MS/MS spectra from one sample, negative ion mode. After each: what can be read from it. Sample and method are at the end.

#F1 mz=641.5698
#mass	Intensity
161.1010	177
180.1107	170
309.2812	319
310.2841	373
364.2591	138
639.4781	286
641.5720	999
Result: Best ion formula, uncertain: C39H77O6-. A better scan would help confirm this. Retention 10.2 min.

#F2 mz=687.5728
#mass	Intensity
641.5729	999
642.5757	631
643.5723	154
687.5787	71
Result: Reads as inorganic or metal-containing ion. Retention 10.2 min.

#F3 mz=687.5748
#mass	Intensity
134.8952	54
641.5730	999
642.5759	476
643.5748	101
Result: Reads as inorganic or metal-containing ion. Retention 10.3 min.

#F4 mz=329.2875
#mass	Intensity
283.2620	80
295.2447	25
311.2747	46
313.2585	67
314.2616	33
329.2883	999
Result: Best ion formula, uncertain: C20H41OS-. A better scan would help confirm this. Retention 10.3 min.

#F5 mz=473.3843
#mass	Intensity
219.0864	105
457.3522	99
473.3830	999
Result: Best ion formula, uncertain: C27H53O6-. A better scan would help confirm this. Retention 10.3 min.

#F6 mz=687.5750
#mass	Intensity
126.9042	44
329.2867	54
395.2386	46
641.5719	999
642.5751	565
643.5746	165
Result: Reads as inorganic or metal-containing ion. Retention 10.3 min.

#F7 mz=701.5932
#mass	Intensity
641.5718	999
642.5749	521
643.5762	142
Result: Best ion formula, uncertain: C41H81O8-. Another ion of the same compound would help confirm this. Retention 10.3 min.
Fragment ions: 641.5718 = C39H77O6- (loss of C2H4O2)

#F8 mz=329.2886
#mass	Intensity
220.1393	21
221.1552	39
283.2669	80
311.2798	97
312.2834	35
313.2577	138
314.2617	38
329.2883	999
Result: Best ion formula, uncertain: C20H41OS-. A better scan would help confirm this. Retention 10.3 min.

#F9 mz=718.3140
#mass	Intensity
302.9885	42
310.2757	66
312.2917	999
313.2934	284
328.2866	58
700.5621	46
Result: No confident formula. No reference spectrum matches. Retention 10.3 min.

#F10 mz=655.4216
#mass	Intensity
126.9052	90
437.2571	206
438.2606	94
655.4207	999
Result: Best ion formula, uncertain: C39H59O8-. A better scan would help confirm this. Retention 10.3 min.

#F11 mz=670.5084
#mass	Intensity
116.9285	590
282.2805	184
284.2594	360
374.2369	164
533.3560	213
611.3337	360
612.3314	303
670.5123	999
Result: Best ion formula, uncertain: C38H72NO6S-. A better scan would help confirm this. Retention 10.4 min.

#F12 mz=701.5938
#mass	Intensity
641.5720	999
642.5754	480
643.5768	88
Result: Best ion formula, uncertain: C41H81O8-. Another ion of the same compound would help confirm this. Retention 10.4 min.
Fragment ions: 641.5720 = C39H77O6- (loss of C2H4O2)

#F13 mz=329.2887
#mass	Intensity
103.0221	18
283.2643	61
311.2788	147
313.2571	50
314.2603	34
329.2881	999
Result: Best ion formula, uncertain: C20H41OS-. A better scan would help confirm this. Retention 10.4 min.
Fragment ions: 329.2881 = precursor | 313.2571 = C19H37OS- (loss of CH4) | 311.2788 = C20H39S- (loss of H2O) | 103.0221 = C4H7OS-

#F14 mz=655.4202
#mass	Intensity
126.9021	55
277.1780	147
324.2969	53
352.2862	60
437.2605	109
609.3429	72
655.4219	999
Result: Best ion formula, uncertain: C39H59O8-. A better scan would help confirm this. Retention 10.4 min.

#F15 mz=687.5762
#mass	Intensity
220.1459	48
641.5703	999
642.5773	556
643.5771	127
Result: Reads as inorganic or metal-containing ion. Retention 10.4 min.

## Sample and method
Species: Asparagopsis taxiformis
Mass spectrometer: Bruker timsTOF
Study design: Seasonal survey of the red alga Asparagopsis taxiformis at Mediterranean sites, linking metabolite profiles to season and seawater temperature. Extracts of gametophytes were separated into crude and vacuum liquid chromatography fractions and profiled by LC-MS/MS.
Sample: extract: crude extract; sampling year: 2022; time: Spring; material: gametophyte thalli; site: Shikmona
Dataset: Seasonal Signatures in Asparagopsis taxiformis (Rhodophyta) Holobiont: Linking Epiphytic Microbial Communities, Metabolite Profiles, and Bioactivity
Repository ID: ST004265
